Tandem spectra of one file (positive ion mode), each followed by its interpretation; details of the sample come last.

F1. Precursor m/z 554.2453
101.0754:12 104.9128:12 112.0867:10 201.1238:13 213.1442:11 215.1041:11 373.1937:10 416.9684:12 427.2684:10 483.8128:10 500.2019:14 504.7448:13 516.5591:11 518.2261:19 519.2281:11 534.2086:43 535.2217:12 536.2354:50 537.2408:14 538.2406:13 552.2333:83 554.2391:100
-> Mass differences fit H2O to 536.2354, 2 H2O to 518.2261. No formula scored well. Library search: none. Eluted at 5.3 min.

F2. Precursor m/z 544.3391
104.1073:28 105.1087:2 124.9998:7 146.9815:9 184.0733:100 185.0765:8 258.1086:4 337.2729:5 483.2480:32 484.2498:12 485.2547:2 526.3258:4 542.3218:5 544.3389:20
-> Probably LPC 20:4, C28H50NO7P, as [M+H]+. (p = 0.73). Eluted at 8.5 min.
Annotated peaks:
- 544.3389 C28H51NO7P+ (precursor)
- 526.3258 C28H49NO6P+ (loss of H2O)
- 337.2729 C21H37O3+
- 258.1086 C8H21NO6P+
- 184.0733 C5H15NO4P+
- 124.9998 C2H6O4P+
- 104.1073 C5H14NO+

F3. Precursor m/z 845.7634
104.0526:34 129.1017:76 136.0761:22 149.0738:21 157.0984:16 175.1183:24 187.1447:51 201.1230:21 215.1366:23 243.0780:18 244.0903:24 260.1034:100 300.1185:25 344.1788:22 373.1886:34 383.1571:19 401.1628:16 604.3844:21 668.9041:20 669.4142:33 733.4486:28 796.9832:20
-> No formula scored well. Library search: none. Eluted at 5.5 min.

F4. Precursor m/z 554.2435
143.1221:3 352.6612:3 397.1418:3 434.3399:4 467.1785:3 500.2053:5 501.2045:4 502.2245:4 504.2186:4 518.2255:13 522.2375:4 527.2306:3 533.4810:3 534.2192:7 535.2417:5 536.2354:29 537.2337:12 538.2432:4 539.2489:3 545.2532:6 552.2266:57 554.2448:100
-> Mass differences fit H2O to 536.2354, 2 H2O to 518.2255. No formula scored well. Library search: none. Eluted at 5.2 min.

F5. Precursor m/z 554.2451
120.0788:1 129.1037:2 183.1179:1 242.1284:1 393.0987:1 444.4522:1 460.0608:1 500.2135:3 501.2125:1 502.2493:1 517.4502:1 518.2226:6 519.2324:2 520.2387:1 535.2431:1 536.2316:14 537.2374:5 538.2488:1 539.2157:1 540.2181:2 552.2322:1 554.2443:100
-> Mass differences fit H2O to 536.2316, 2 H2O to 518.2226, 3 H2O to 500.2135. Candidate ion formulas, none certain: C23H40NO14+ (score 0.66, explains 72%). If right, neutral C23H39NO14, [M+H]+. If C23H40NO14+: fragments: 536.2316 C23H38NO13+, 518.2226 C23H36NO12+, 500.2135 C23H34NO11+, 393.0987 C15H21O12+, 183.1179 C14H15+. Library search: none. Eluted at 5.7 min.

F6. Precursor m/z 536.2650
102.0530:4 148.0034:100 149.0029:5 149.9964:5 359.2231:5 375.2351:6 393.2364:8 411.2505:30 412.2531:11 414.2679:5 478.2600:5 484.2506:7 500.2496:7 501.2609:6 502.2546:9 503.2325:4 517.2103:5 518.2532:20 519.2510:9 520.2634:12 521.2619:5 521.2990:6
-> Tentatively CC(CCC(=O)NCCS(=O)(=O)O)C1CCC2C3C(O)CC4CC(O)CCC4(C)C3CC(=O)C12C or a related isomer (C26H43NO7S, [M+Na]+). Likely class: Steroids and steroid derivatives. (p = 0.58). Eluted at 5.3 min.
Annotated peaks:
- 518.2532 C26H41NNaO6S+ (loss of H2O)
- 149.0029 C6H6NaOS+

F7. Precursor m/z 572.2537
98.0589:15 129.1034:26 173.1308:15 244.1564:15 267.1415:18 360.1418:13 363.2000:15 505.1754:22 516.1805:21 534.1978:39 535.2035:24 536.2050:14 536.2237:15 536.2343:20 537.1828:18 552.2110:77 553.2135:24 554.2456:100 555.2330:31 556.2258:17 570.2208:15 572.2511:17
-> Mass differences fit H2O to 554.2456, 2 H2O to 536.2343. Low-mass fragments fit 129.1034 C6H13N2O+. No formula scored well. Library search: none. Eluted at 5.2 min.

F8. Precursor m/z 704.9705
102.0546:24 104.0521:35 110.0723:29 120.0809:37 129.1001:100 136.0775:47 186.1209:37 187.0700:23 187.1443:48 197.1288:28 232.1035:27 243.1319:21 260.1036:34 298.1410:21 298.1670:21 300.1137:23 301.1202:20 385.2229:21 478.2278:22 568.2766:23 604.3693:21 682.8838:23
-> Low-mass fragments fit 120.0809 C8H10N+, 102.0546 C4H8NO2+. No formula scored well. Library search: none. Eluted at 6.2 min.

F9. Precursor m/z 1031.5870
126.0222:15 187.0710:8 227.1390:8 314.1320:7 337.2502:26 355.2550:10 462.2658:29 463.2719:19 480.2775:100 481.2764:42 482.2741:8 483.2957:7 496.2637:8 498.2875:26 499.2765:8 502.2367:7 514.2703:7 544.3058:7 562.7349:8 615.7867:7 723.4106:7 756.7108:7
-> Ion formula probably C52H91N2O14S2+. (p = 0.87). Eluted at 5.2 min.
Annotated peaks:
- 227.1390 C11H19N2O3+
- 187.0710 C7H11N2O4+
- 126.0222 C2H8NO3S+
Possible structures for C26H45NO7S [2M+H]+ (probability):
- taurohyocholic acid, CC(CCC(=O)NCCS(=O)(=O)O)C1CCC2C3C(O)C(O)C4CC(O)CCC4(C)C3CCC12C (0.08)
- Taurocholic acid, CC(CCC(=O)NCCS(=O)(=O)O)C1CCC2C3C(O)CC4CC(O)CCC4(C)C3CC(O)C12C (0.05)
- other (0.87)

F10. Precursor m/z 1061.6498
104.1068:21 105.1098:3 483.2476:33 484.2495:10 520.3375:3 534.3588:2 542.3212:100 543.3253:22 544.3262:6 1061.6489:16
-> Ion formula probably C52H100N2NaO14P2+. Some main peaks are unassigned, so the spectrum may be mixed. Eluted at 8.5 min.

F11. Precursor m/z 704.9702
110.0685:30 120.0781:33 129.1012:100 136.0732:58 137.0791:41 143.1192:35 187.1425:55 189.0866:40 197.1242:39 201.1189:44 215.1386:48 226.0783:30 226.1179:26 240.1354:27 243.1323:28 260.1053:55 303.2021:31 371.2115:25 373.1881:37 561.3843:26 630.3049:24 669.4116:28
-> Low-mass fragments fit 143.1192 C7H15N2O+. No formula scored well. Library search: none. Eluted at 6.1 min.

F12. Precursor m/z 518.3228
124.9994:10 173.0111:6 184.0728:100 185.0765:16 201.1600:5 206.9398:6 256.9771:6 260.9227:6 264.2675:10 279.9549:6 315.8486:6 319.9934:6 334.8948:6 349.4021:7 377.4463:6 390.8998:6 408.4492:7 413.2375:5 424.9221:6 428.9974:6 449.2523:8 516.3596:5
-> A weak lead: LPC 18:3, C26H48NO7P, [M+H]+. (p = 0.56). Eluted at 8.0 min.
Annotated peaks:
- 264.2675 C18H34N+
- 184.0728 C5H15NO4P+
- 124.9994 C2H6O4P+

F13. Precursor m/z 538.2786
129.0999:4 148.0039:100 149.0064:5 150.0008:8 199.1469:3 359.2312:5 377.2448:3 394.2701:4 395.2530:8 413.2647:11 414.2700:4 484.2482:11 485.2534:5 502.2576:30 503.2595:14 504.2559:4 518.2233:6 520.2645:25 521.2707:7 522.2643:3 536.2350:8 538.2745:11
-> C26H45NNaO7S+; most likely C26H45NO7S as [M+Na]+. No structure assigned. (p = 0.96). Eluted at 5.2 min.
Annotated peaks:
- 538.2745 C26H45NNaO7S+ (precursor)
- 413.2647 C24H38NaO4+ (loss of C2H7NO3S)
Possible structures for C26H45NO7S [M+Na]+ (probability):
- taurohyocholic acid, CC(CCC(=O)NCCS(=O)(=O)O)C1CCC2C3C(O)C(O)C4CC(O)CCC4(C)C3CCC12C (0.30)
- CC(CCC(=O)NCCS(=O)(=O)O)C1CCC2C3C(O)CC4CC(O)CCC4(C)C3C(O)CC12C (0.04)
- CC(CCC(=O)NCCS(=O)(=O)O)C1CCC2C3CC(O)C4CC(O)CCC4(C)C3CC(O)C12C (0.04)
- other (0.62)

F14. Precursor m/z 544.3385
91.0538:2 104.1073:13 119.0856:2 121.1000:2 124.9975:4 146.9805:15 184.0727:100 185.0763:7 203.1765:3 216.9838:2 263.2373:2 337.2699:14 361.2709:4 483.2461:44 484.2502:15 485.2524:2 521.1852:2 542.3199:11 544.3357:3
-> Probably LPC 20:4, C28H50NO7P, as [M+H]+. (p = 0.71). Eluted at 8.4 min.
Annotated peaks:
- 544.3357 C28H51NO7P+ (precursor)
- 184.0727 C5H15NO4P+
- 104.1073 C5H14NO+

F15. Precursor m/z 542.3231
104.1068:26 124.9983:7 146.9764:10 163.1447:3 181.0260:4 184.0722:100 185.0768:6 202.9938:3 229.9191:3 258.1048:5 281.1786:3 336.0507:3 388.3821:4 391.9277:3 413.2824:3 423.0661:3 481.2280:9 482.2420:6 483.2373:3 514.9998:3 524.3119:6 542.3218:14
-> Probably LPC 20:5, C28H48NO7P, as [M+H]+. (p = 0.76). Eluted at 8.1 min.
Annotated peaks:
- 542.3218 C28H49NO7P+ (precursor)
- 524.3119 C28H47NO6P+ (loss of H2O)
- 184.0722 C5H15NO4P+
- 181.0260 C5H10O5P+
- 124.9983 C2H6O4P+
- 104.1068 C5H14NO+

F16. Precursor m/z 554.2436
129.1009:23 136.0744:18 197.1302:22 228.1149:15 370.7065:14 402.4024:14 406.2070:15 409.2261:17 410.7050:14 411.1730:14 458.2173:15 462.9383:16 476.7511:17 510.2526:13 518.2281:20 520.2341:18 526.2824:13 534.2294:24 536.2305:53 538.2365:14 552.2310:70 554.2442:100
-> Mass differences fit H2O to 536.2305, CO2 to 510.2526. No formula scored well. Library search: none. Eluted at 5.4 min.

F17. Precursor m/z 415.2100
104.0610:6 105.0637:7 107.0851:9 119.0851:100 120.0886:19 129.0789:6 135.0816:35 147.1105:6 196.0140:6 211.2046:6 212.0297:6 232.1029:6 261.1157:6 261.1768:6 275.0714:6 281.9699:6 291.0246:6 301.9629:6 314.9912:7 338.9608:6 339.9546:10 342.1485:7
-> C22H32NaO6+; most likely C22H32O6 as [M+Na]+. No structure assigned. (p = 0.82). Eluted at 7.8 min.
Annotated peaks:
- 211.2046 C14H27O+
- 135.0816 C9H11O+
- 119.0851 C9H11+
- 107.0851 C8H11+
Possible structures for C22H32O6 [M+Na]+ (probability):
- CC(=O)OC1(C)C(OC(=O)C2(C)OC2C)CCC2(C)CC(=O)C(=C(C)C)CC21 (0.45)
- other (0.55)

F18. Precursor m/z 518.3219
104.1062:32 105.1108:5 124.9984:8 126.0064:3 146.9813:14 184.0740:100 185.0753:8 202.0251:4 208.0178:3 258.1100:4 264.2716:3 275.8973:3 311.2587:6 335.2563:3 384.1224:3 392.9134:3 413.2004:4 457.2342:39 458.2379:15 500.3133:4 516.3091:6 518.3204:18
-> C26H49NO7P+; most likely C26H48NO7P as [M+H]+. No structure assigned. Likely class: Glycerophospholipids. (p = 0.81). Eluted at 8.2 min.
Annotated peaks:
- 518.3204 C26H49NO7P+ (precursor)
- 311.2587 C19H35O3+
- 124.9984 C2H6O4P+
- 104.1062 C5H14NO+

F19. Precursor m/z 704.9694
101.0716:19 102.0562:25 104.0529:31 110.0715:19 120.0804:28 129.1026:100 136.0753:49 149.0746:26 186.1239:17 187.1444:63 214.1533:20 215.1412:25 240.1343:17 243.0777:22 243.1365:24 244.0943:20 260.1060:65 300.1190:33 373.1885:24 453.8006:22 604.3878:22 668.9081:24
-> Low-mass fragments fit 102.0562 C4H8NO2+, 101.0716 C4H9N2O+. No formula scored well. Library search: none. Eluted at 5.4 min.

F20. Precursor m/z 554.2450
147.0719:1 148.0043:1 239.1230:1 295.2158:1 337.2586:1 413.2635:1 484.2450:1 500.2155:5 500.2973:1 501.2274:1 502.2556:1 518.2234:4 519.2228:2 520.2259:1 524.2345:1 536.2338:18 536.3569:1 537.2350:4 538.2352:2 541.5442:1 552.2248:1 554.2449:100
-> Mass differences fit H2O to 536.2338, 2 H2O to 518.2234, 3 H2O to 500.2155. No formula scored well. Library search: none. Eluted at 5.7 min.

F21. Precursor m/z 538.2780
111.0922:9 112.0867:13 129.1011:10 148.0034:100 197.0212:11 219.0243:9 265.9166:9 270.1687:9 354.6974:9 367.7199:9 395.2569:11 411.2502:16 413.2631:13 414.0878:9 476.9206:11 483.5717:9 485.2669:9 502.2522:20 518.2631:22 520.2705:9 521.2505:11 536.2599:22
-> Tentatively Taurocholic acid, CC(CCC(=O)NCCS(=O)(=O)O)C1CCC2C3C(O)CC4CC(O)CCC4(C)C3CC(O)C12C or a related isomer (C26H45NO7S, [M+Na]+). Likely class: Steroids and steroid derivatives. (p = 0.56). Eluted at 5.4 min.
Annotated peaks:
- 521.2505 C26H42NaO7S+ (loss of NH3)
- 520.2705 C26H43NNaO6S+ (loss of H2O)
- 413.2631 C24H38NaO4+ (loss of C2H7NO3S)

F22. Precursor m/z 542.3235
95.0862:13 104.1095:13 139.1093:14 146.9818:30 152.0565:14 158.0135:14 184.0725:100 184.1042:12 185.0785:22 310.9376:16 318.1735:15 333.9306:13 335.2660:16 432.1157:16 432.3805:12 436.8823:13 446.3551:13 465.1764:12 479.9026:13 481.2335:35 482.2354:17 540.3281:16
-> Ion formula probably C28H49NO7P+. Some main peaks are unassigned, so the spectrum may be mixed. Eluted at 8.1 min.

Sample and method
Organism: Mus musculus
Instrument: maXis
Preparation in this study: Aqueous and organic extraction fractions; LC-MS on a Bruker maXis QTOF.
Extract: aqueous
Study: Mouse dataset
Tags: Mouse
